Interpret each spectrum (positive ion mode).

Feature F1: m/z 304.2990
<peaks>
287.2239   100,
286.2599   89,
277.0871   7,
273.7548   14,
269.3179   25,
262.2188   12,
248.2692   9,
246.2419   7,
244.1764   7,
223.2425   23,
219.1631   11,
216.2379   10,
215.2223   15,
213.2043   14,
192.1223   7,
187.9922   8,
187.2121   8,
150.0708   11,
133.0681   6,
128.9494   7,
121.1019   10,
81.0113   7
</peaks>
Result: Ion formula probably C21H38N+. Some main peaks are unassigned, so the spectrum may be mixed. Eluted at 44.3 min.

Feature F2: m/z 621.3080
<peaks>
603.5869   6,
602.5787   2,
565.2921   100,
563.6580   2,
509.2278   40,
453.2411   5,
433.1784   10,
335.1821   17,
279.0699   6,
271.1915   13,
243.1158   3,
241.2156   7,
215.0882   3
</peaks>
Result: Ion formula C33H51O7P2+; adduct and structure open. This scan alone may not settle the call. Some main peaks are unassigned, so the spectrum may be mixed. Eluted at 48.1 min.

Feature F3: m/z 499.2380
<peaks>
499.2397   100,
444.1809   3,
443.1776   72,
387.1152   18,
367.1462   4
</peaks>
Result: Ion formula probably C32H36O3P+. Eluted at 50.1 min.
Peaks:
- 499.2397: precursor
- 443.1776: C28H28O3P+ loss of C4H8
- 387.1152: C24H20O3P+
- 367.1462: C22H24O3P+

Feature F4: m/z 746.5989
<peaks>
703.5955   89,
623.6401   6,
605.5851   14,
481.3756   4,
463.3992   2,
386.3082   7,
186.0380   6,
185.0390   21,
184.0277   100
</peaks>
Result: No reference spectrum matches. Formula: undetermined. Precursor loses HNCO to 703.5955, C2H8NO4P to 605.5851. Eluted at 55.2 min.

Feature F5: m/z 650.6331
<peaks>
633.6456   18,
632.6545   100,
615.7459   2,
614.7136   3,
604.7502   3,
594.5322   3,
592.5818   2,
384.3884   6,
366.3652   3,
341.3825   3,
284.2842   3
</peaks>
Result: Ion formula probably C42H82NO3+. The selected precursor is its M+2 isotope peak. Eluted at 63.9 min.

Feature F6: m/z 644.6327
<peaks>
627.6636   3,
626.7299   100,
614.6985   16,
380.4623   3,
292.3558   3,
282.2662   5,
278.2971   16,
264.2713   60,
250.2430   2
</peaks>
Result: Ion formula C43H82NO2+; adduct and structure open. This scan alone may not settle the call. Some main peaks are unassigned, so the spectrum may be mixed. Eluted at 64.8 min.

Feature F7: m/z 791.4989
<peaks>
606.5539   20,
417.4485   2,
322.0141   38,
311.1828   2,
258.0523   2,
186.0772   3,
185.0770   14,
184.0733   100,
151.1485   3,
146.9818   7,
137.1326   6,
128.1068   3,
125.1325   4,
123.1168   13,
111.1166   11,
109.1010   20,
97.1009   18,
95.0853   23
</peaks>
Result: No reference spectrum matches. Formula: undetermined. Low-mass fragments fit 137.1326 C10H17+, 123.1168 C9H15+, 111.1166 C8H15+, 109.1010 C8H13+, 97.1009 C7H13+, 95.0853 C7H11+. Eluted at 65.2 min.

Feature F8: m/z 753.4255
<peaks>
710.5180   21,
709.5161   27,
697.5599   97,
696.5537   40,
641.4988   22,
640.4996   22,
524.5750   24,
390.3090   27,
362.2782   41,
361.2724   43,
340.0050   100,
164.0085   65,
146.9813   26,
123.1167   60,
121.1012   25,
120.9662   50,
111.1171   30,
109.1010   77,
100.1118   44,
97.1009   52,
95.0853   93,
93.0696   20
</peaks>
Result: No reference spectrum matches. Formula: undetermined. Low-mass fragments fit 123.1167 C9H15+, 121.1012 C9H13+, 111.1171 C8H15+, 109.1010 C8H13+, 100.1118 C6H14N+, 97.1009 C7H13+, 95.0853 C7H11+, 93.0696 C7H9+. Eluted at 65.4 min.

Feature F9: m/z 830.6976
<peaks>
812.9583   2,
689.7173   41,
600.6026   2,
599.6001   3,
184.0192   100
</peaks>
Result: Ion formula probably C48H97NO7P+. This scan alone may not settle the call. Some main peaks are unassigned, so the spectrum may be mixed. Eluted at 66.7 min.

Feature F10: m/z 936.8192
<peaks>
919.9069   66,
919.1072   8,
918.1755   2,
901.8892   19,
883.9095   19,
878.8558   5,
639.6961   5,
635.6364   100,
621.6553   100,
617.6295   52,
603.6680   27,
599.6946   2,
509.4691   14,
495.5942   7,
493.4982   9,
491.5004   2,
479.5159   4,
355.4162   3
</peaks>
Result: Ion formula C57H110NO8+; adduct and structure open. This scan alone may not settle the call. Eluted at 66.7 min.
Peaks:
- 635.6364: C42H83O3+
- 621.6553: C42H85O2+
- 493.4982: C33H65O2+

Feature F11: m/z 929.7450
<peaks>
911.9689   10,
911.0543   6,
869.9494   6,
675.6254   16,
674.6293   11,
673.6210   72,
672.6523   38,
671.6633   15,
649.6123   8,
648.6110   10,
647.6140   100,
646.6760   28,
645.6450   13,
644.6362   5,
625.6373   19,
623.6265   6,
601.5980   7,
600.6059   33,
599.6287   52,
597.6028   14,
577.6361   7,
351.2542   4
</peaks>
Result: Ion formula probably C59H100NaO6+. The selected precursor is its M+2 isotope peak. Eluted at 70.4 min.

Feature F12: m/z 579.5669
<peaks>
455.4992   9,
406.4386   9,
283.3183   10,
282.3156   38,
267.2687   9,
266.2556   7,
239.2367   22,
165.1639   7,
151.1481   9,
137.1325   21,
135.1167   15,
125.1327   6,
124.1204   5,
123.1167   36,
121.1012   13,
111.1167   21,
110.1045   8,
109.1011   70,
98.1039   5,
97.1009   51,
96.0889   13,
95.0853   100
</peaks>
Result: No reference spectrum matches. Tentative formulas, best first: C38H75O3+ 0.15. Low-mass fragments fit 165.1639 C12H21+, 151.1481 C11H19+, 137.1325 C10H17+, 135.1167 C10H15+, 125.1327 C9H17+, 123.1167 C9H15+, 121.1012 C9H13+, 111.1167 C8H15+, 109.1011 C8H13+, 97.1009 C7H13+, 95.0853 C7H11+. Eluted at 73.4 min.

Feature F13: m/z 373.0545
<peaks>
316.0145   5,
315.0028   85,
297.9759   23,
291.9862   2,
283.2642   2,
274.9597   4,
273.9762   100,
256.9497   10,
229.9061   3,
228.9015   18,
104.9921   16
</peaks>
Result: Likely inorganic or metal-containing ion. Eluted at 79.6 min.

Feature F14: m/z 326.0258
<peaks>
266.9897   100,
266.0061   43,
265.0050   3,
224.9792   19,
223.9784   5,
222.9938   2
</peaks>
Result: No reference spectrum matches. Tentative formulas, best first: C14H7F3NO5+ 0.32. Precursor loses C2H4O2 to 266.0061. Eluted at 81.2 min.

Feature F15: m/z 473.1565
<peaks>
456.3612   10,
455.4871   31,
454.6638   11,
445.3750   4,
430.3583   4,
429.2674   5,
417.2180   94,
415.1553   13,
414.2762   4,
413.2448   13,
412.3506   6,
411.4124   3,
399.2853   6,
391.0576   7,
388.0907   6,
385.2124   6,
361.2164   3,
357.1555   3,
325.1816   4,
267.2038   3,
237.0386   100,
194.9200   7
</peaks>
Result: Ion formula probably C23H26ClN4O5+. Eluted at 89.7 min.

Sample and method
Source: Homo sapiens
Mass spectrometer: LTQ Orbitrap Velos
Method: lipidomics, positive mode
Treatment: MERS-CoV delta35 mutant infection
Material: Calu-3 2B4 cells
Time: 18 hours
Title: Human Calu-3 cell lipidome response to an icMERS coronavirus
